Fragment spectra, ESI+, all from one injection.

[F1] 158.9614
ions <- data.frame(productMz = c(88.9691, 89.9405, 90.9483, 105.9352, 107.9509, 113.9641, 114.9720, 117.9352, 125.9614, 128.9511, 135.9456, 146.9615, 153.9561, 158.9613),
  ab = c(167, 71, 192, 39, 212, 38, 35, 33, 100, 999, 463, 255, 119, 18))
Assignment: Reads as inorganic or metal-containing ion. Retention 1.8 min.

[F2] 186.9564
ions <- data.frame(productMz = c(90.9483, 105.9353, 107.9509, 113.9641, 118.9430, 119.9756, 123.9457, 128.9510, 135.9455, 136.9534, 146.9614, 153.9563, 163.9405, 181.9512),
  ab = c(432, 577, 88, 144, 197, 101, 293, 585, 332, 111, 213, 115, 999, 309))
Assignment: Reads as inorganic or metal-containing ion. Retention 1.9 min.

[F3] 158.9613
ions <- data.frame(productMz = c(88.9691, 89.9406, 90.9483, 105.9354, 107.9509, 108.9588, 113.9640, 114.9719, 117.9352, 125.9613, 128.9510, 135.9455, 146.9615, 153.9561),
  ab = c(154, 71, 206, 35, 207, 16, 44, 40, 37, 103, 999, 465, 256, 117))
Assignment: Reads as inorganic or metal-containing ion. Retention 1.9 min.

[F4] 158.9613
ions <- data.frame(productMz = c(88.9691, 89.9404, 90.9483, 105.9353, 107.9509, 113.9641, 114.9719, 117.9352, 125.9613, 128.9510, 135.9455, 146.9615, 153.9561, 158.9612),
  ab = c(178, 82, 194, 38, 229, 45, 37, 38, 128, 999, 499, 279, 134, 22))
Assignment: Reads as inorganic or metal-containing ion. Retention 2.0 min.

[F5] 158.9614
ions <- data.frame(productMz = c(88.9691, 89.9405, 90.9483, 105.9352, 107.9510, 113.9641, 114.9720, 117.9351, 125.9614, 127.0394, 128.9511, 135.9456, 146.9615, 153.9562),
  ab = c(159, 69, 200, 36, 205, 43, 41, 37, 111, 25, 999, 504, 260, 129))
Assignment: Reads as inorganic or metal-containing ion. Retention 2.1 min.

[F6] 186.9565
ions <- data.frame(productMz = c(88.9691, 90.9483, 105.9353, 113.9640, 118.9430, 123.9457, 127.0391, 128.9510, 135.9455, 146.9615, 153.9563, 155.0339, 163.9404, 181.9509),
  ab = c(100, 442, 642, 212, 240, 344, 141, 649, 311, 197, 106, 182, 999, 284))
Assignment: Reads as inorganic or metal-containing ion. Retention 2.1 min.

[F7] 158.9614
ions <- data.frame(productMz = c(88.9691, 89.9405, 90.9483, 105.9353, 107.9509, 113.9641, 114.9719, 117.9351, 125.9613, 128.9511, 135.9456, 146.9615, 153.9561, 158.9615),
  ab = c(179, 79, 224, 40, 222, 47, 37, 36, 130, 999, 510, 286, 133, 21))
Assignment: Reads as inorganic or metal-containing ion. Retention 2.2 min.

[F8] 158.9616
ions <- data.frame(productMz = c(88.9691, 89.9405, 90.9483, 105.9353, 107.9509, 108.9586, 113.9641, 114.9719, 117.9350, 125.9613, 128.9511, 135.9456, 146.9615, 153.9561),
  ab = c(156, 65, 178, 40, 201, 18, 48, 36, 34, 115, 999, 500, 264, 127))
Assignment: Reads as inorganic or metal-containing ion. Retention 2.3 min.

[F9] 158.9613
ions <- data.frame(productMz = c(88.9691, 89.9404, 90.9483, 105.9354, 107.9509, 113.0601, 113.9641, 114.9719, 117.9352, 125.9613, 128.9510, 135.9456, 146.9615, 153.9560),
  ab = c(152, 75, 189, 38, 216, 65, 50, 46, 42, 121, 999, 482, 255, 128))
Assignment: Reads as inorganic or metal-containing ion. Retention 2.4 min.

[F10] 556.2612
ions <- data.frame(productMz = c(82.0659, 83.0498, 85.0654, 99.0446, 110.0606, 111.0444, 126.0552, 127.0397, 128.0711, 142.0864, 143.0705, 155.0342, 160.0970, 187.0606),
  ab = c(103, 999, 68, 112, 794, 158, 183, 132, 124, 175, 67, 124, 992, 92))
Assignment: Candidate ion formulas, none certain: C23H42NO14+ 0.75. If C23H42NO14+: assigned ions: 187.0606 C8H11O5+, 160.0970 C7H14NO3+, 155.0342 C7H7O4+, 143.0705 C7H11O3+, 127.0397 C6H7O3+, 111.0444 C6H7O2+, 99.0446 C5H7O2+, 85.0654 C5H9O+, 83.0498 C5H7O+. Retention 2.4 min.

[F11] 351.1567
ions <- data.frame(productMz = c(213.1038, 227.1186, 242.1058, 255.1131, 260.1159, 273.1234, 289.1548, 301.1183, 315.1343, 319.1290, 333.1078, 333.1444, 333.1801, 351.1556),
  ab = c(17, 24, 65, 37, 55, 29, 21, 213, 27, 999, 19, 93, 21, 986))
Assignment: Likely formula C17H22N2O6 ([M+H]+, ion C17H23N2O6+). Retention 2.4 min.
Assigned peaks: m/z 301.1183 C16H17N2O4+ (CH6O2 lost) | m/z 319.1290 C16H19N2O5+ (CH4O lost) | m/z 333.1444 C17H21N2O5+ (H2O lost) | m/z 351.1556 C17H23N2O6+ precursor

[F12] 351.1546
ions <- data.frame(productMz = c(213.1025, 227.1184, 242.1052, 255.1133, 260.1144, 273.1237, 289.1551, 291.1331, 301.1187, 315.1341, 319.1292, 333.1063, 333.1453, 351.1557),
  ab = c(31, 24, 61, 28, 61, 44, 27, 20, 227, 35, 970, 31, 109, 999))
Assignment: Likely formula C17H22N2O6 ([M+H]+, ion C17H23N2O6+). Retention 2.4 min.
Assigned peaks: m/z 260.1144 C11H18NO6+ (C6H5N lost) | m/z 273.1237 C15H17N2O3+ (C2H6O3 lost) | m/z 301.1187 C16H17N2O4+ (CH6O2 lost) | m/z 319.1292 C16H19N2O5+ (CH4O lost) | m/z 333.1453 C17H21N2O5+ (H2O lost) | m/z 351.1557 C17H23N2O6+ precursor

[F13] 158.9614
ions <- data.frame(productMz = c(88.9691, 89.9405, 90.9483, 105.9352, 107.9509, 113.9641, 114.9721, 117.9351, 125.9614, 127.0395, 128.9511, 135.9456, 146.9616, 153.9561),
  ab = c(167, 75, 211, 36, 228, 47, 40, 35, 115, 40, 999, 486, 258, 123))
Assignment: Reads as inorganic or metal-containing ion. Retention 2.5 min.

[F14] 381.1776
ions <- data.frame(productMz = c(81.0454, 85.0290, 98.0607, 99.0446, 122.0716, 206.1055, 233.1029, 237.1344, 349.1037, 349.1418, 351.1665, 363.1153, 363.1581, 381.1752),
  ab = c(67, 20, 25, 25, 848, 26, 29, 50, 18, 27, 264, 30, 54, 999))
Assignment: Small ions: 122.0716 C6H8N3+, 81.0454 C4H5N2+. Retention 2.6 min.

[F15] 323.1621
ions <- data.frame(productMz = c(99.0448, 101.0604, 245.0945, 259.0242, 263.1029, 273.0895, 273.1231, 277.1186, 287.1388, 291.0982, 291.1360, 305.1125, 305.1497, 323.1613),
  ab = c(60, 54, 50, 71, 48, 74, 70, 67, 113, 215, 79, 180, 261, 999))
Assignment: Likely formula C16H22N2O5 ([M+H]+, ion C16H23N2O5+). A better scan would help confirm this. Retention 2.6 min.
Assigned peaks: m/z 99.0448 C5H7O2+ | m/z 101.0604 C5H9O2+ | m/z 263.1029 C13H15N2O4+ (C3H8O lost) | m/z 273.1231 C15H17N2O3+ (CH6O2 lost) | m/z 277.1186 C14H17N2O4+ (C2H6O lost) | m/z 287.1388 C16H19N2O3+ (2 H2O lost) | m/z 291.1360 C15H19N2O4+ (CH4O lost) | m/z 305.1497 C16H21N2O4+ (H2O lost) | m/z 323.1613 C16H23N2O5+ precursor

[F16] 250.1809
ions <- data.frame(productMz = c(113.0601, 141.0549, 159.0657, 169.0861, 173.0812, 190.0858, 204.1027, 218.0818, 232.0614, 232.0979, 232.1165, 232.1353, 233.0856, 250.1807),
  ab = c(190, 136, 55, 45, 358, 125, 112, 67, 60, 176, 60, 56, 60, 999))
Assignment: Best ion formula, uncertain: C15H24NO2+. Retention 2.6 min.

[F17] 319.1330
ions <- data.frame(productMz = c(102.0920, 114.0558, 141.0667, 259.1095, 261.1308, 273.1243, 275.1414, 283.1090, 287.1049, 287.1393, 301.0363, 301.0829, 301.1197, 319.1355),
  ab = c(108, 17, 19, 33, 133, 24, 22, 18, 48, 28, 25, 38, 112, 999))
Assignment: Small ions: 114.0558 C5H8NO2+, 102.0920 C5H12NO+. Retention 2.7 min.

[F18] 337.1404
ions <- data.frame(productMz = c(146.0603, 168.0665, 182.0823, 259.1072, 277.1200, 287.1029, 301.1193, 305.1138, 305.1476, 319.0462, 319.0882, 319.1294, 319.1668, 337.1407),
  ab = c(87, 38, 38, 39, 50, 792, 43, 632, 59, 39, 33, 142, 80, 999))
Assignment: Likely formula C16H20N2O6 ([M+H]+, ion C16H21N2O6+). Retention 2.7 min.
Assigned peaks: m/z 146.0603 C9H8NO+ | m/z 168.0665 C8H10NO3+ | m/z 182.0823 C9H12NO3+ | m/z 277.1200 C14H17N2O4+ (C2H4O2 lost) | m/z 287.1029 C15H15N2O4+ (CH6O2 lost) | m/z 301.1193 C16H17N2O4+ (2 H2O lost) | m/z 305.1138 C15H17N2O5+ (CH4O lost) | m/z 319.1294 C16H19N2O5+ (H2O lost) | m/z 337.1407 C16H21N2O6+ precursor

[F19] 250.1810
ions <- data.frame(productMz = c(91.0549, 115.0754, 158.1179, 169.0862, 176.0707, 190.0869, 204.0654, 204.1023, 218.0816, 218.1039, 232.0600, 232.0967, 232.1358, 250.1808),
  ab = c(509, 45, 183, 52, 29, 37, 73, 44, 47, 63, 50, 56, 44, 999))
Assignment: Likely formula C15H23NO2 ([M+H]+, ion C15H24NO2+). Retention 2.7 min.
Assigned peaks: m/z 91.0549 C7H7+ | m/z 115.0754 C6H11O2+ | m/z 158.1179 C8H16NO2+ (C7H8 lost) | m/z 250.1808 C15H24NO2+ precursor

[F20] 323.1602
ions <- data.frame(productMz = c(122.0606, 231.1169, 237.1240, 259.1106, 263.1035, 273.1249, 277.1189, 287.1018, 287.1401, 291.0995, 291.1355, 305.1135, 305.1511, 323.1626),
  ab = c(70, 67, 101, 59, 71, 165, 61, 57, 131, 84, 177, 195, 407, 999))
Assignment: Best ion formula, uncertain: C16H23N2O5+. Retention 2.8 min.
Assigned peaks: m/z 122.0606 C7H8NO+ | m/z 237.1240 C12H17N2O3+ (C4H6O2 lost) | m/z 263.1035 C13H15N2O4+ (C3H8O lost) | m/z 273.1249 C15H17N2O3+ (CH6O2 lost) | m/z 277.1189 C14H17N2O4+ (C2H6O lost) | m/z 287.1401 C16H19N2O3+ (2 H2O lost) | m/z 291.1355 C15H19N2O4+ (CH4O lost) | m/z 305.1511 C16H21N2O4+ (H2O lost) | m/z 323.1626 C16H23N2O5+ precursor

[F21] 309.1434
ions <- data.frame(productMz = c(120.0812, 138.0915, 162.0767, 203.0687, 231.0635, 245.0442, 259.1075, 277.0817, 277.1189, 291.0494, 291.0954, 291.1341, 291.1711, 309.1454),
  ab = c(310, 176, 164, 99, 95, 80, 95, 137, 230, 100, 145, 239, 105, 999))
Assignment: Best ion formula, uncertain: C15H21N2O5+. A better scan would help confirm this. Retention 2.8 min.
Assigned peaks: m/z 120.0812 C8H10N+ | m/z 138.0915 C8H12NO+ | m/z 162.0767 C6H12NO4+ | m/z 259.1075 C14H15N2O3+ (CH6O2 lost) | m/z 277.1189 C14H17N2O4+ (CH4O lost) | m/z 291.1341 C15H19N2O4+ (H2O lost) | m/z 309.1454 C15H21N2O5+ precursor

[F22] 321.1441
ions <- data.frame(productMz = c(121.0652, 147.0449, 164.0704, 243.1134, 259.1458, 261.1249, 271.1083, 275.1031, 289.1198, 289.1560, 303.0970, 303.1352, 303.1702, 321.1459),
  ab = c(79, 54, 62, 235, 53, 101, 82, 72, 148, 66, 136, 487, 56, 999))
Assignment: Best ion formula, uncertain: C16H21N2O5+. A better scan would help confirm this. Retention 2.8 min.
Assigned peaks: m/z 121.0652 C8H9O+ | m/z 147.0449 C9H7O2+ | m/z 164.0704 C9H10NO2+ | m/z 243.1134 C14H15N2O2+ (C2H6O3 lost) | m/z 259.1458 C15H19N2O2+ (CH2O3 lost) | m/z 261.1249 C14H17N2O3+ (C2H4O2 lost) | m/z 271.1083 C15H15N2O3+ (CH6O2 lost) | m/z 275.1031 C14H15N2O4+ (C2H6O lost) | m/z 289.1198 C15H17N2O4+ (CH4O lost) | m/z 303.1352 C16H19N2O4+ (H2O lost) | m/z 321.1459 C16H21N2O5+ precursor

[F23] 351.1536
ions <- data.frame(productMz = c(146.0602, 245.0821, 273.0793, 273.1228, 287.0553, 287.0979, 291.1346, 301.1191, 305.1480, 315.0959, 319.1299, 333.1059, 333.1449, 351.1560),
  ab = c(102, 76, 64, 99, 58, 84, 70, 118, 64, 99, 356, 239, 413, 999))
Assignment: Best ion formula, uncertain: C17H23N2O6+. Retention 2.9 min.
Assigned peaks: m/z 146.0602 C9H8NO+ | m/z 245.0821 C14H13O4+ | m/z 273.1228 C12H19NO6+• | m/z 291.1346 C15H19N2O4+ (C2H4O2 lost) | m/z 301.1191 C16H17N2O4+ (CH6O2 lost) | m/z 319.1299 C16H19N2O5+ (CH4O lost) | m/z 333.1449 C17H21N2O5+ (H2O lost) | m/z 351.1560 C17H23N2O6+ precursor

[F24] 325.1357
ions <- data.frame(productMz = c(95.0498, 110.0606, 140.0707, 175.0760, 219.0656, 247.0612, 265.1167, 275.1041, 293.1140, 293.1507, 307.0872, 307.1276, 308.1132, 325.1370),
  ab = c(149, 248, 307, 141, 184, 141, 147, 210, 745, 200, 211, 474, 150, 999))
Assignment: Precursor loses H2O to 307.1276, C2H4O2 to 265.1167. Small ions: 110.0606 C6H8NO+, 95.0498 C6H7O+. Retention 2.9 min.

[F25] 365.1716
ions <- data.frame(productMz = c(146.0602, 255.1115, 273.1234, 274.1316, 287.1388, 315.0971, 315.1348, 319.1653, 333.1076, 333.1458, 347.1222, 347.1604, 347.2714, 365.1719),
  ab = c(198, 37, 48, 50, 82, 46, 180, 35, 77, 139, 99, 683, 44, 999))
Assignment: Likely formula C18H24N2O6 ([M+H]+, ion C18H25N2O6+). A better scan would help confirm this. Retention 2.9 min.
Assigned peaks: m/z 146.0602 C9H8NO+ | m/z 273.1234 C15H17N2O3+ (C3H8O3 lost) | m/z 287.1388 C16H19N2O3+ (C2H6O3 lost) | m/z 315.1348 C17H19N2O4+ (CH6O2 lost) | m/z 319.1653 C17H23N2O4+ (CH2O2 lost) | m/z 333.1458 C17H21N2O5+ (CH4O lost) | m/z 347.1604 C18H23N2O5+ (H2O lost) | m/z 365.1719 C18H25N2O6+ precursor

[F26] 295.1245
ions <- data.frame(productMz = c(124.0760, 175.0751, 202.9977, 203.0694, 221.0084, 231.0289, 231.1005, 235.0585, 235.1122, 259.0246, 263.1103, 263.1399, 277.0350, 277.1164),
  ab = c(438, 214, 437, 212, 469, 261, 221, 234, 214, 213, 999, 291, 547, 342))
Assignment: No annotation. Retention 2.9 min.

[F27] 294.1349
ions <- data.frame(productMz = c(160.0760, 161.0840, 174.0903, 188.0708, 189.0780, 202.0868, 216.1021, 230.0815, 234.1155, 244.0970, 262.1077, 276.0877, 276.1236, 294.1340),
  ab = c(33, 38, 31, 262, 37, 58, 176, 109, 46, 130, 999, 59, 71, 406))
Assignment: Likely formula C15H19NO5 ([M+H]+, ion C15H20NO5+). Retention 2.9 min.
Assigned peaks: m/z 188.0708 C11H10NO2+ | m/z 202.0868 C12H12NO2+ (C3H8O3 lost) | m/z 216.1021 C13H14NO2+ (C2H6O3 lost) | m/z 230.0815 C13H12NO3+ (C2H8O2 lost) | m/z 244.0970 C14H14NO3+ (CH6O2 lost) | m/z 262.1077 C14H16NO4+ (CH4O lost) | m/z 276.1236 C15H18NO4+ (H2O lost) | m/z 294.1340 C15H20NO5+ precursor

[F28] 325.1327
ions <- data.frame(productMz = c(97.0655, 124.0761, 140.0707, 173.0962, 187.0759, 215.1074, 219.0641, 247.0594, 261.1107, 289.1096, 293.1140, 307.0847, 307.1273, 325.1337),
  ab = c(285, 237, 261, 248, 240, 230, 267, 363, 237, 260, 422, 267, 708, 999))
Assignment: Small ions: 97.0655 C6H9O+. Retention 2.9 min.

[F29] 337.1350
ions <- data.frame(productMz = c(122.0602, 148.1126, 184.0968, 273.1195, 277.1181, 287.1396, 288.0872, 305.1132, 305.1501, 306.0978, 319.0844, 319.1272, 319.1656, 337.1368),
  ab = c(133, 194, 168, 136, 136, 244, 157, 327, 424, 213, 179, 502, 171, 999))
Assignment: Precursor loses CH2O2 + H2O to 273.1195. Small ions: 148.1126 C10H14N+. Retention 3.0 min.

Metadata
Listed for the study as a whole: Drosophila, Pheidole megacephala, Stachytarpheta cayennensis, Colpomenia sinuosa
Acquired on: Q Exactive
Method: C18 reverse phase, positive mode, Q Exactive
Latitude and longitude as deposited: 21.64 N, 158.06 W
Extract: methanol (100%)
Material: seawater dissolved organic matter
Study: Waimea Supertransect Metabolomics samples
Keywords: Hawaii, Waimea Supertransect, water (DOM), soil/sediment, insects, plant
